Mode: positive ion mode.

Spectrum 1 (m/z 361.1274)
strong (>30%): 163.075 [C10H11O2+ (loss of C9H10O5)] 137.060 [C8H9O2+]
medium (5-30%): 253.087 229.017 189.091 [C12H13O2+ (loss of C7H8O5)] 189.053 167.069 161.060 [C10H9O2+] 151.075 [C9H11O2+] 149.060 [C9H9O2+] 105.033 [C7H5O+] 75.026
weak (<5%): 71.939
-> C19H21O7+; most likely C19H20O7 as [M+H]+. No structure assigned. Confidence 0.72. Observed at 7.2 min.

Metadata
Organisms in the study include: Aspergillaceae sp., Meruliaceae sp.
Mass spectrometer: Q Exactive Plus
Study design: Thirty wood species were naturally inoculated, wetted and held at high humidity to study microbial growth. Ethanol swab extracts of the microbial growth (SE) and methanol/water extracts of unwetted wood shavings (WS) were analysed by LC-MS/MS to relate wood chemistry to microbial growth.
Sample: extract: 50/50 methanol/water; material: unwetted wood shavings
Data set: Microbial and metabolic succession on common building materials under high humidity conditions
